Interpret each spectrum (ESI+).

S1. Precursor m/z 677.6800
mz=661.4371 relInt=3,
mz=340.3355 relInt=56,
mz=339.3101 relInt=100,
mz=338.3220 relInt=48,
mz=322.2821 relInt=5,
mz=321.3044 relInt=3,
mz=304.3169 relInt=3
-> Tentative composition C44H87N2O2+. The selected precursor is its M+2 isotope peak. tR 841 s.

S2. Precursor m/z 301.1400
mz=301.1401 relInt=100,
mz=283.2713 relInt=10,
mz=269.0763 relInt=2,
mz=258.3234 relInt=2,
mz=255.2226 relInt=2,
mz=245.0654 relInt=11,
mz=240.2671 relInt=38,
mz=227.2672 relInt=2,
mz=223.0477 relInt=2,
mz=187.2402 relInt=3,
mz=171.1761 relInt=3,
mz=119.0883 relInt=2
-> The ion is C16H22NaO4+. This ion alone may not settle the call. tR 842 s.

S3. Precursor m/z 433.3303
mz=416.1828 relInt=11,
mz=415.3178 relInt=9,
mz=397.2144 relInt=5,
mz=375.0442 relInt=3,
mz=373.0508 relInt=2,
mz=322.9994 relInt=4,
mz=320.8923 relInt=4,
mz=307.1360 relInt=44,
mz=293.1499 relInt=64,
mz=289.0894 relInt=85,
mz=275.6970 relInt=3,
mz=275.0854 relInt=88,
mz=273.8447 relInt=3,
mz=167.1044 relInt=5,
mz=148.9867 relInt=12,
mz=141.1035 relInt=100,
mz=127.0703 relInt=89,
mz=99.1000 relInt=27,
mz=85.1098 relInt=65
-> Tentative composition C27H45O4+. This scan alone may not settle the call. Much of the strong signal is not assigned to this ion. tR 845 s.

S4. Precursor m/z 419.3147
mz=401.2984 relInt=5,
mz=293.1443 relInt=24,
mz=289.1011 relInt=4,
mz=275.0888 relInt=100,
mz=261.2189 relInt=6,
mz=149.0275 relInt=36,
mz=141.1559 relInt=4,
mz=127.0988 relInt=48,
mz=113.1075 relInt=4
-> The ion is C26H43O4+. This scan alone may not settle the call. Much of the strong signal is not assigned to this ion. tR 854 s.

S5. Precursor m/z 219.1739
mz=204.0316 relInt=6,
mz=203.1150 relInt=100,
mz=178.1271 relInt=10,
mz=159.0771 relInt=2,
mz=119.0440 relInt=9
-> Tentative composition C15H23O+. Much of the strong signal is not assigned to this ion. tR 864 s.

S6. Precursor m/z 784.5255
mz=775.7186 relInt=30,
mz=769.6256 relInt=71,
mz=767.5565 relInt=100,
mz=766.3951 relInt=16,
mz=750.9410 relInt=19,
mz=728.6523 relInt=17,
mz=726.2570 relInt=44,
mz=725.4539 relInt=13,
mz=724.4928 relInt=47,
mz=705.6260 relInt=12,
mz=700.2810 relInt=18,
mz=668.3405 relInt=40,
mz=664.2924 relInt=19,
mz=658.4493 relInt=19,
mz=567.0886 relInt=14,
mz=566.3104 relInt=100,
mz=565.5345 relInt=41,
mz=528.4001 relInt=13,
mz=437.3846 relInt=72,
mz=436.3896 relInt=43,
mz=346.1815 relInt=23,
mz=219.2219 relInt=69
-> Tentative composition C48H70N3O6+. This ion alone may not settle the call. tR 869 s.

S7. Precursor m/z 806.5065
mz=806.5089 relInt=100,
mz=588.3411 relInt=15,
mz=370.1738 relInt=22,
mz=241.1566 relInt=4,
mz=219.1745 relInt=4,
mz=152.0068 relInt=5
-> [M+Na]+ of C48H69N3O6; a weak lead is CC(C)Cc1cc(Cn2c(=O)n(Cc3cc(CC(C)C)c(O)c(C(C)(C)C)c3)c(=O)n(Cc3cc(CC(C)C)c(O)c(C(C)(C)C)c3)c2=O)cc(C(C)(C)C)c1O or something close to it. Estimated probability 0.51. tR 875 s.
Candidates for C48H69N3O6 [M+Na]+, with the chance of each: Irganox 3114, CC(C)(C)c1cc(Cn2c(=O)n(Cc3cc(C(C)(C)C)c(O)c(C(C)(C)C)c3)c(=O)n(Cc3cc(C(C)(C)C)c(O)c(C(C)(C)C)c3)c2=O)cc(C(C)(C)C)c1O, p=0.30; CC(C)Cc1cc(Cn2c(=O)n(Cc3cc(CC(C)C)c(O)c(C(C)(C)C)c3)c(=O)n(Cc3cc(CC(C)C)c(O)c(C(C)(C)C)c3)c2=O)cc(C(C)(C)C)c1O, p=0.03; something else, p=0.67
Annotated peaks: 152.0068 = C3H3N3NaO3+; 219.1745 = C15H23O+; 241.1566 = C15H22NaO+; 370.1738 = C18H25N3NaO4+; 806.5089 = C48H69N3NaO6+ precursor

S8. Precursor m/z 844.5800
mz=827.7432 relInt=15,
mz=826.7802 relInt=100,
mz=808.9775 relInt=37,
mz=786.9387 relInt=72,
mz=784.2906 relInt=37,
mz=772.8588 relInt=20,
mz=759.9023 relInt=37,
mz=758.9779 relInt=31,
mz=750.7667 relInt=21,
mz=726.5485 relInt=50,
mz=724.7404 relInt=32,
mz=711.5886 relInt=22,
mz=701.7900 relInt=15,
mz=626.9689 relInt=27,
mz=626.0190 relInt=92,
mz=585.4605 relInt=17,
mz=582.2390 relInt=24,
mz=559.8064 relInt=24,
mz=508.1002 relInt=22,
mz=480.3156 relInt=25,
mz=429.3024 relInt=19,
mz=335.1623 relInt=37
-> Tentative composition C49H83NO8P+. This scan alone may not settle the call. Much of the strong signal is not assigned to this ion. tR 876 s.

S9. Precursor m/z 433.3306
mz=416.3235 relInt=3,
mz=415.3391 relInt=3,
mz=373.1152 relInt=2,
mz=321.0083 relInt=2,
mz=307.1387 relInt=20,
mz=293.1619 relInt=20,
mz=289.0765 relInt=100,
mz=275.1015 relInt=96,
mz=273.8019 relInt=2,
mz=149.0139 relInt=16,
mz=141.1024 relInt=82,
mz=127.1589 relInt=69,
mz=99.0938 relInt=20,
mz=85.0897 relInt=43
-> Tentative composition C27H45O4+. This scan alone may not settle the call. Much of the strong signal is not assigned to this ion. tR 884 s.

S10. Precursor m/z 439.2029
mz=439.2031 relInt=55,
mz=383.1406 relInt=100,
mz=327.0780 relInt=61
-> C26H32O4P+; most likely C26H31O4P as [M+H]+. No structure assigned. Estimated probability 0.78. tR 907 s.
Candidates for C26H31O4P [M+H]+, with the chance of each: bis(4-tert-butylphenyl) phenyl phosphate, CC(C)(C)c1ccc(OP(=O)(Oc2ccccc2)Oc2ccc(C(C)(C)C)cc2)cc1, p=0.30; bis(2-tert-butylphenyl) phenyl phosphate, CC(C)(C)c1ccccc1OP(=O)(Oc1ccccc1)Oc1ccccc1C(C)(C)C, p=0.12; (2,4-ditert-butylphenyl) diphenyl phosphate, CC(C)(C)c1ccc(OP(=O)(Oc2ccccc2)Oc2ccccc2)c(C(C)(C)C)c1, p=0.03; something else, p=0.55
Annotated peaks: 327.0780 = C18H16O4P+; 383.1406 = C22H24O4P+; 439.2031 = C26H32O4P+ precursor

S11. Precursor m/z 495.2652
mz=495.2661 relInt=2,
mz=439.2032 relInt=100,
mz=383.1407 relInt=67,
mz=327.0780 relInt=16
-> Tentatively tris(4-tert-butylphenyl) phosphate, CC(C)(C)c1ccc(OP(=O)(Oc2ccc(C(C)(C)C)cc2)Oc2ccc(C(C)(C)C)cc2)cc1 (C30H39O4P, [M+H]+). Likely class: Organic phosphoric acids and derivatives. Estimated probability 0.53. tR 908 s.
Candidates for C30H39O4P [M+H]+, with the chance of each: tris(4-tert-butylphenyl) phosphate, CC(C)(C)c1ccc(OP(=O)(Oc2ccc(C(C)(C)C)cc2)Oc2ccc(C(C)(C)C)cc2)cc1, p=0.53; Tris(tert-butylphenyl) phosphate, CC(C)(C)c1ccccc1OP(=O)(Oc1ccccc1C(C)(C)C)Oc1ccccc1C(C)(C)C, p=0.09; tris[4-(2-methylpropyl)phenyl] phosphate, CC(C)Cc1ccc(OP(=O)(Oc2ccc(CC(C)C)cc2)Oc2ccc(CC(C)C)cc2)cc1, p=0.06; something else, p=0.32
Annotated peaks: 327.0780 = C18H16O4P+; 383.1407 = C22H24O4P+; 439.2032 = C26H32O4P+; 495.2661 = C30H40O4P+ precursor

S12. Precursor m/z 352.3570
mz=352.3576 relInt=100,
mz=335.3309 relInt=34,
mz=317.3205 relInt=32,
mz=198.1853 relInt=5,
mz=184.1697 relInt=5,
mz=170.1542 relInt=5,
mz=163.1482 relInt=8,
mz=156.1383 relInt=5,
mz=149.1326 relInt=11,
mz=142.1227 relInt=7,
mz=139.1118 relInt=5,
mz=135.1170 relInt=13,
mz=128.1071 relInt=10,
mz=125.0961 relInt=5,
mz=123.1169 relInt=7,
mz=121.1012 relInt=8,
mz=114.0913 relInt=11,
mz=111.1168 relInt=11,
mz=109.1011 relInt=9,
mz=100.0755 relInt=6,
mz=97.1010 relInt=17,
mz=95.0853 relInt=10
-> Tentatively the lipid FA 23:1 amide (C23H45NO, [M+H]+). Estimated probability 0.52. tR 911 s.
Annotated peaks: 95.0853 = C7H11+; 97.1010 = C7H13+; 100.0755 = C5H10NO+; 109.1011 = C8H13+; 111.1168 = C8H15+; 114.0913 = C6H12NO+; 121.1012 = C9H13+; 123.1169 = C9H15+; 125.0961 = C8H13O+; 128.1071 = C7H14NO+; 135.1170 = C10H15+; 139.1118 = C9H15O+; 142.1227 = C8H16NO+; 149.1326 = C11H17+; 156.1383 = C9H18NO+; 163.1482 = C12H19+; 170.1542 = C10H20NO+; 184.1697 = C11H22NO+; 198.1853 = C12H24NO+; 317.3205 = C23H41+; 335.3309 = C23H43O+; 352.3576 = C23H46NO+ precursor

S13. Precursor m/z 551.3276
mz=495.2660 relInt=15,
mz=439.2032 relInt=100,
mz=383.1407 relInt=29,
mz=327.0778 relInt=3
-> Tentatively bis(2,4-ditert-butylphenyl) phenyl phosphate, CC(C)(C)c1ccc(OP(=O)(Oc2ccccc2)Oc2ccc(C(C)(C)C)cc2C(C)(C)C)c(C(C)(C)C)c1 (C34H47O4P, [M+H]+). Estimated probability 0.55. tR 913 s.
Candidates for C34H47O4P [M+H]+, with the chance of each: bis(2,4-ditert-butylphenyl) phenyl phosphate, CC(C)(C)c1ccc(OP(=O)(Oc2ccccc2)Oc2ccc(C(C)(C)C)cc2C(C)(C)C)c(C(C)(C)C)c1, p=0.55; something else, p=0.45
Annotated peaks: 383.1407 = C22H24O4P+; 439.2032 = C26H32O4P+; 495.2660 = C30H40O4P+

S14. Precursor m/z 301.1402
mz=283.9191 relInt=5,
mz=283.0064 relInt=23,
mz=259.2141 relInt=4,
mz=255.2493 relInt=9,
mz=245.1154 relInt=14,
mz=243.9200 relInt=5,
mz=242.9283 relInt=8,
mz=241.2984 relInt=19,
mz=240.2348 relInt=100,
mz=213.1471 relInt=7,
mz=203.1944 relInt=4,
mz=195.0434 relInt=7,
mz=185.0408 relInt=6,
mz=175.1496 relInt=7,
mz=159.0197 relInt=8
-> Tentative composition C16H22NaO4+. tR 917 s.

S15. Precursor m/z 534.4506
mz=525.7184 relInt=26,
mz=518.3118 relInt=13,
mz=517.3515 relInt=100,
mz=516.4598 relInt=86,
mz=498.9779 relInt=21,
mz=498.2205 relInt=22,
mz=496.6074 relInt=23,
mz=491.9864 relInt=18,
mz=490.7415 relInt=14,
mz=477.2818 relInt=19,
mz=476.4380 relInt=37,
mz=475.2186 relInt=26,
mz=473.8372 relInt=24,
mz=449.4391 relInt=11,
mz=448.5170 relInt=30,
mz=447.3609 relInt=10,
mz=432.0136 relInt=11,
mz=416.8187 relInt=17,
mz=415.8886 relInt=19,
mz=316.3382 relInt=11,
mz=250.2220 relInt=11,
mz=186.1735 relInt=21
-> Tentative composition C33H60NO4+. This scan alone may not settle the call. Much of the strong signal is not assigned to this ion. tR 925 s.

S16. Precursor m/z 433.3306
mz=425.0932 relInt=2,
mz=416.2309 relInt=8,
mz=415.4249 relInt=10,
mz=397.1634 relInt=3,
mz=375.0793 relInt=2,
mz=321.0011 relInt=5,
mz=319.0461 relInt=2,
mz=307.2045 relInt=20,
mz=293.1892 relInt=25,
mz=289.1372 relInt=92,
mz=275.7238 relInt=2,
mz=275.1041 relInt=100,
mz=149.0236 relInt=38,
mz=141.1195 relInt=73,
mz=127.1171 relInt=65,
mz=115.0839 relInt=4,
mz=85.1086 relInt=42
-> Tentative composition C27H45O4+. This scan alone may not settle the call. Much of the strong signal is not assigned to this ion. tR 932 s.

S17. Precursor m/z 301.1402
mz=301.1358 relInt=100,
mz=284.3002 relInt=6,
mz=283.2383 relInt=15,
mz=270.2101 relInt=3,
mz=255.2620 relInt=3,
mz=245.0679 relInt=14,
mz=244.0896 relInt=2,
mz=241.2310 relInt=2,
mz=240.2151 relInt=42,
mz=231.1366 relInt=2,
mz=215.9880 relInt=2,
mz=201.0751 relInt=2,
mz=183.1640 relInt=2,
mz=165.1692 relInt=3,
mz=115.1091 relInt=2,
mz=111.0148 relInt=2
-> The ion is C16H22NaO4+. This ion alone may not settle the call. tR 949 s.

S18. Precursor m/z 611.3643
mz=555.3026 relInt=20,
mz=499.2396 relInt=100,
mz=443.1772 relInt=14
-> Tentative composition C40H52O3P+. Estimated probability 0.66. tR 955 s.
Candidates for C40H51O3P [M+H]+, with the chance of each: CC(C)(C)c1ccc(OP(Oc2ccc(-c3ccccc3)cc2)Oc2ccc(C(C)(C)C)cc2C(C)(C)C)c(C(C)(C)C)c1 (in silico), p=0.10; something else, p=0.90
Annotated peaks: 443.1772 = C28H28O3P+; 499.2396 = C32H36O3P+; 555.3026 = C36H44O3P+

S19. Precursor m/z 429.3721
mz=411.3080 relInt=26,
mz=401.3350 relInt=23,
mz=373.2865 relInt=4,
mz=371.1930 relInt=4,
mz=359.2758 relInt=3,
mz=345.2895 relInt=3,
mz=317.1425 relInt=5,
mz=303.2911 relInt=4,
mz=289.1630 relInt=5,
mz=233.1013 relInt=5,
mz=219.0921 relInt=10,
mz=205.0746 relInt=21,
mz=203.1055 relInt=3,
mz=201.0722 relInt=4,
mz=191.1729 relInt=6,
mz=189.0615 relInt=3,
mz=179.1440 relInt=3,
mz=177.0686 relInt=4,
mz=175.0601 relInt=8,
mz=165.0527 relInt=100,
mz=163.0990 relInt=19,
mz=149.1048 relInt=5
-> The ion is C29H49O2+. This scan alone may not settle the call. Much of the strong signal is not assigned to this ion. tR 958 s.

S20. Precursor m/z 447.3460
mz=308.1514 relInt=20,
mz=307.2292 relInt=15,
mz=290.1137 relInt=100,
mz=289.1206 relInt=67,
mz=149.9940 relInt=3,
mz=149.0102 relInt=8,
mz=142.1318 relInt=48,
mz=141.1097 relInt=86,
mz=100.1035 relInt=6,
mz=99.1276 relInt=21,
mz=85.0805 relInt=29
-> Tentative composition C28H47O4+. This scan alone may not settle the call. Much of the strong signal is not assigned to this ion. tR 960 s.

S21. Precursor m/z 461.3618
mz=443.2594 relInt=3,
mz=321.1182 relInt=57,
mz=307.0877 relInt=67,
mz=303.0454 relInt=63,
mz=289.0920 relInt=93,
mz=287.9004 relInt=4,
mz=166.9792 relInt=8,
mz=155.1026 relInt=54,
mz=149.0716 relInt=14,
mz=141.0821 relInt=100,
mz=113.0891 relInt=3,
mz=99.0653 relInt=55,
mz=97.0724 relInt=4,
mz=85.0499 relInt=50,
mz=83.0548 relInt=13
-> The ion is C29H49O4+. This scan alone may not settle the call. Much of the strong signal is not assigned to this ion. tR 961 s.

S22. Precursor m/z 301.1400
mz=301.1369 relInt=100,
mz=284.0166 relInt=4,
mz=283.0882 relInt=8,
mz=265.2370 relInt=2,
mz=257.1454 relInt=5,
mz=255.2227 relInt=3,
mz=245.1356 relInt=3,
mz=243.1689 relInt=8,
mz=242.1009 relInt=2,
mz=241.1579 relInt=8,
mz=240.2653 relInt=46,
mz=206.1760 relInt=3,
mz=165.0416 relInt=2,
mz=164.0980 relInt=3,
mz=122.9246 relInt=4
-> Tentative composition C16H22NaO4+. This scan alone may not settle the call. tR 978 s.

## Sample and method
Species: Homo sapiens
MS platform: LTQ Velos ETD
Preparation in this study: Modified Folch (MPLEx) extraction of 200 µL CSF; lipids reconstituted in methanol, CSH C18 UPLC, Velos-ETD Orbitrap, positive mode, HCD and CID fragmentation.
Method: lipidomics LC-MS/MS positive mode
Clinical group: reference population (no known metabolic disease)
Material: cerebrospinal fluid
Study: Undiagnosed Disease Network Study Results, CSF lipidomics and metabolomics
